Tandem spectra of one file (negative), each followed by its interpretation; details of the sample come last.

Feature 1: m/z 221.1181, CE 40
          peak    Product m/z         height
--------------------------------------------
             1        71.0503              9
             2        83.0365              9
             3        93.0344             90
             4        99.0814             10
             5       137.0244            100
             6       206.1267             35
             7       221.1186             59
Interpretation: [M-H]- of C13H18O3; a weak lead is Hexyl salicylate, CCCCCCOC(=O)c1ccccc1O or something close to it. The spectrum may be mixed. Observed at 19.7 min.
Fragment ions: m/z 71.0503 C4H7O- | m/z 93.0344 C6H5O- | m/z 99.0814 C6H11O- | m/z 137.0244 C7H5O3- (C6H12 lost) | m/z 221.1186 precursor
Candidates for C13H18O3 [M-H]-, with the chance of each: Hexyl salicylate, CCCCCCOC(=O)c1ccccc1O: 0.41 | something else: 0.59

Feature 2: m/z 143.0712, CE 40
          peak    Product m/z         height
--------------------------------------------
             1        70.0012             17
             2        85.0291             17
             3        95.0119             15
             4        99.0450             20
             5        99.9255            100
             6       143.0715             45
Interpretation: Composition C7H11O3-; not identified further. The spectrum may be mixed. Observed at 19.7 min.

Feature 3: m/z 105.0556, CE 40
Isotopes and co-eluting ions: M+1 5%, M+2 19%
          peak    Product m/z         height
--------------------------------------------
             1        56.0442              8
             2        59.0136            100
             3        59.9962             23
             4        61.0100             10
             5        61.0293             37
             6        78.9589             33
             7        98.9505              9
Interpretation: [M-H]- of C4H10O3; a weak lead is Diethylene glycol, OCCOCCO or something close to it. Likely class: Organooxygen compounds. Observed at 19.7 min.
Fragment ions: m/z 59.0136 C2H3O2- (C2H6O lost) | m/z 61.0293 C2H5O2- (C2H4O lost)
Candidates for C4H10O3 [M-H]-, with the chance of each: Diethylene glycol, OCCOCCO: 0.46 | something else: 0.54

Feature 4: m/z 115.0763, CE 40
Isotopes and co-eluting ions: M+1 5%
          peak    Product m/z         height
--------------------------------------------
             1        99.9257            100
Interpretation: Ion formula probably C6H11O2-. Much of the strong signal is not assigned to this ion. Observed at 19.7 min.

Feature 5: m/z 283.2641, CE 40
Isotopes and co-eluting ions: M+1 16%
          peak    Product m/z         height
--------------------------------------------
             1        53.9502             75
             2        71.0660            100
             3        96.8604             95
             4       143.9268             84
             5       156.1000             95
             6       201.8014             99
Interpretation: Ion formula probably C18H35O2-. Much of the strong signal is not assigned to this ion. Observed at 19.7 min.

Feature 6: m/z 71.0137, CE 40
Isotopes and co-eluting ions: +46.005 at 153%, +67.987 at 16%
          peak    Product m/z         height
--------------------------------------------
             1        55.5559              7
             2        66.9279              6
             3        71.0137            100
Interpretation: Composition C3H3O2-; not identified further. Possibly formed in the source. Observed at 19.7 min.

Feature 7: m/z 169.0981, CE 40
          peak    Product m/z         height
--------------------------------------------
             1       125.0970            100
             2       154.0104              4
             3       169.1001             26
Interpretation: Composition C8H13N2O2-; not identified further. The spectrum may be mixed. Observed at 19.7 min.

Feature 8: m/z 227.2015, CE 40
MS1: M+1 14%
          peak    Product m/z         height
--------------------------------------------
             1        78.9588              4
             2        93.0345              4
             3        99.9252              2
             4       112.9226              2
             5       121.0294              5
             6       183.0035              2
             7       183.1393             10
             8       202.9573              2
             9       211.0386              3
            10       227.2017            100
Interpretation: Composition C14H27O2-; not identified further. A better scan would help confirm this. Observed at 19.7 min.

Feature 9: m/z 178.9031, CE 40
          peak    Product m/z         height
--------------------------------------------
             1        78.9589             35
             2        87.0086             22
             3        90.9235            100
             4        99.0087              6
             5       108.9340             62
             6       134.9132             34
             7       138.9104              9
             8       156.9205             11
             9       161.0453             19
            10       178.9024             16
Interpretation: Precursor loses CO2 to 134.9132. Observed at 19.8 min.

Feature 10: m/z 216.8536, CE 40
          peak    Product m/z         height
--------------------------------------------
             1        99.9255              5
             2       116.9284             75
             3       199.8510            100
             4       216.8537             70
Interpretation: Reads as inorganic or metal-containing ion. Observed at 19.8 min.

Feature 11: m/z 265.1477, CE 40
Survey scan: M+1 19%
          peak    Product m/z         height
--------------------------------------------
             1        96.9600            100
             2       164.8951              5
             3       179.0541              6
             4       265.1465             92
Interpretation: [M-H]- of C12H26O4S; a weak lead is Dodecyl sulfate, CCCCCCCCCCCCOS(=O)(=O)O or something close to it. Observed at 19.8 min.
Fragment ions: m/z 96.9600 HO4S- | m/z 265.1465 precursor
Candidates for C12H26O4S [M-H]-, with the chance of each: Dodecyl sulfate, CCCCCCCCCCCCOS(=O)(=O)O: 0.52 | something else: 0.48

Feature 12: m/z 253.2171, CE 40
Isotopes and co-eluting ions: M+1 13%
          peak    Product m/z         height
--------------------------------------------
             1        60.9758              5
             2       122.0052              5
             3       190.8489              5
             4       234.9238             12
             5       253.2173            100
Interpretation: Composition C16H29O2-; not identified further. Observed at 19.8 min.

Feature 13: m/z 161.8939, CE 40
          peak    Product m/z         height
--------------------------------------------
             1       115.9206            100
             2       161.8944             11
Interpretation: Reads as inorganic or metal-containing ion. The spectrum may be mixed. Observed at 19.8 min.

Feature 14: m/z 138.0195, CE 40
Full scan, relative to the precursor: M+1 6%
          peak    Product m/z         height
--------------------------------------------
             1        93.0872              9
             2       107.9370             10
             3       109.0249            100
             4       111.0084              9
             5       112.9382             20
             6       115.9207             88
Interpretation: C6H4NO3-; most likely C6H5NO3 as [M-H]-. No structure assigned. Much of the strong signal is not assigned to this ion. Observed at 19.8 min.

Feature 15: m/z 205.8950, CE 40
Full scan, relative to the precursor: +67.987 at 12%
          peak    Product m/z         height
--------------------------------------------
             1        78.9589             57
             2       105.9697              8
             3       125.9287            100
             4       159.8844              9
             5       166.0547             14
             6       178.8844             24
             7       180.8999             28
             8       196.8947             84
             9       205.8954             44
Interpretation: Reads as inorganic or metal-containing ion. Observed at 19.8 min.

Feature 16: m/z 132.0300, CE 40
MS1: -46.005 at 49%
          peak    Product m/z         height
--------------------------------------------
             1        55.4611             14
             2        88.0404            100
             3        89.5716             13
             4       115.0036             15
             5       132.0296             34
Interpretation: Composition C4H6NO4-; not identified further. Likely class: Carboxylic acids and derivatives. Observed at 19.8 min.
Fragment ions: m/z 88.0404 C3H6NO2- (CO2 lost) | m/z 115.0036 C4H3O4- (NH3 lost) | m/z 132.0296 precursor

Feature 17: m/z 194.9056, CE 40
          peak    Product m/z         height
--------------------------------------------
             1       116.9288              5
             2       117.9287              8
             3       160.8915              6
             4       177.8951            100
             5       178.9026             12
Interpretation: Reads as inorganic or metal-containing ion. Observed at 19.8 min.

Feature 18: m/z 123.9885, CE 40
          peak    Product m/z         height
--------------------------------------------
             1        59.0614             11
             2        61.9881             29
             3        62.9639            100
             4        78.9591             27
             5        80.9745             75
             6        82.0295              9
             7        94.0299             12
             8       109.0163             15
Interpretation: Reads as inorganic or metal-containing ion. The spectrum may be mixed. Observed at 19.8 min.

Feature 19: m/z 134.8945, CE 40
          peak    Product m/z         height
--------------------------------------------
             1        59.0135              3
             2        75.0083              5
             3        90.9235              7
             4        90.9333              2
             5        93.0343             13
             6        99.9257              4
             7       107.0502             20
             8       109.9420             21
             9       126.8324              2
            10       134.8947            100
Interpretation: No annotation. The spectrum may be mixed. Observed at 19.8 min.

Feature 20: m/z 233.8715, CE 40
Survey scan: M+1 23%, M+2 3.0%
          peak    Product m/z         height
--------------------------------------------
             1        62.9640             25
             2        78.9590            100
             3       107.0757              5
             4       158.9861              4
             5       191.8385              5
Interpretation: Reads as inorganic or metal-containing ion. Observed at 19.8 min.

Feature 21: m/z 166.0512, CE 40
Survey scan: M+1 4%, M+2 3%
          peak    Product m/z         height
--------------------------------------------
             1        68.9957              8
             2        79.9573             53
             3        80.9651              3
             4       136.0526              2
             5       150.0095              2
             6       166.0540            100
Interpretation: C5H12NO3S-; most likely C5H13NO3S as [M-H]-. No structure assigned. Observed at 19.9 min.
Fragment ions: m/z 80.9651 HO3S- (C5H11N lost) | m/z 166.0540 precursor
Candidates for C5H13NO3S [M-H]-, with the chance of each: 5-aminopentane-1-sulfonic acid, NCCCCCS(=O)(=O)O: 0.05 | 2-(propylamino)ethanesulfonic acid, CCCNCCS(=O)(=O)O: 0.05 | 2-methyl-1-(methylamino)propane-1-sulfonic acid, CNC(C(C)C)S(=O)(=O)O: 0.04 | 3-amino-2-methylbutane-2-sulfonic acid, CC(N)C(C)(C)S(=O)(=O)O: 0.04 | something else: 0.82

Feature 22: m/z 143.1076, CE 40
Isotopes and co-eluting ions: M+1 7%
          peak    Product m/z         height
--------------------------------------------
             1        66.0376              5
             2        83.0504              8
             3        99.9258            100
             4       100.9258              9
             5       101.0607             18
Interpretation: C8H15O2-; most likely C8H16O2 as [M-H]-. No structure assigned. Much of the strong signal is not assigned to this ion. Observed at 19.9 min.

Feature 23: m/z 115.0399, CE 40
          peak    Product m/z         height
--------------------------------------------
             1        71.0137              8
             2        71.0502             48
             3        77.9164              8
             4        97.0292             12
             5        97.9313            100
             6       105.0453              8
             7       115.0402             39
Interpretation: C5H7O3-; most likely C5H8O3 as [M-H]-. No structure assigned. The spectrum may be mixed. Observed at 19.9 min.

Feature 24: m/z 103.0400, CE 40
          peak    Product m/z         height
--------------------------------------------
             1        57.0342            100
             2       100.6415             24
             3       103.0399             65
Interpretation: Composition C4H7O3-; not identified further. A better scan would help confirm this. Observed at 19.9 min.
Fragment ions: m/z 57.0342 C3H5O- (CH2O2 lost) | m/z 103.0399 precursor

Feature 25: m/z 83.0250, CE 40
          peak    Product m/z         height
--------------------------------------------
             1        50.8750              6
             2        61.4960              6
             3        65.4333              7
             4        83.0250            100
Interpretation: Composition C3H3N2O-; not identified further. A better scan would help confirm this. Observed at 19.9 min.

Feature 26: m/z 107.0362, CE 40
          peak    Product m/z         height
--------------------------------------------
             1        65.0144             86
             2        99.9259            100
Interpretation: C4H3N4-; most likely C4H4N4 as [M-H]-. No structure assigned. The spectrum may be mixed. Observed at 19.9 min.

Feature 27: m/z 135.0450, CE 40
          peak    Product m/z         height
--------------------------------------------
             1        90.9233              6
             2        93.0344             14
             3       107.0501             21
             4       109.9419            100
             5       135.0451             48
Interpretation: C8H7O2-; most likely C8H8O2 as [M-H]-. No structure assigned. The spectrum may be mixed. Observed at 19.9 min.

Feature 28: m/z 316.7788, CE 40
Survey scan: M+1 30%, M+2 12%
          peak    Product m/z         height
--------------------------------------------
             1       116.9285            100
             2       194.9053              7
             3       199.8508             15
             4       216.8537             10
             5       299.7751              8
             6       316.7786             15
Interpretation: Reads as inorganic or metal-containing ion. Observed at 19.9 min.

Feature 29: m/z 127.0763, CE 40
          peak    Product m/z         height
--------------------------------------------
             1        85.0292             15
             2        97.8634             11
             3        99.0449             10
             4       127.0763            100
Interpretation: C7H11O2-; most likely C7H12O2 as [M-H]-. No structure assigned. The spectrum may be mixed. Observed at 19.9 min.
Fragment ions: m/z 85.0292 C4H5O2- (C3H6 lost) | m/z 99.0449 C5H7O2- (C2H4 lost) | m/z 127.0763 precursor
Candidates for C7H12O2 [M-H]-, with the chance of each: 1,2-dimethylcyclobutane-1-carboxylic acid, CC1CCC1(C)C(=O)O: 0.26 | 2,4-dimethylcyclobutane-1-carboxylic acid, CC1CC(C)C1C(=O)O: 0.04 | 2,2-dimethyl-4-pentenoic acid, C=CCC(C)(C)C(=O)O: 0.04 | something else: 0.66

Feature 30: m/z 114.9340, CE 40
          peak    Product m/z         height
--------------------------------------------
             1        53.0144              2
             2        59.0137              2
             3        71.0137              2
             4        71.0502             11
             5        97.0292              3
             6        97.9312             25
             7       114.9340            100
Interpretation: Unassigned. The spectrum may be mixed. Observed at 19.9 min.

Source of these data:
Mass spectrometer: Thermo Q Exactive HF-X Orbitrap
This injection: run type: pooled QC; method: data-dependent MS/MS, negative mode; chromatography: HILIC; SeQuant ZIC- pHILIC (150 x 2.1mm,5um); material: Brain
Study: Balancing brain metabolic states during sickness and recovery sleep
Repository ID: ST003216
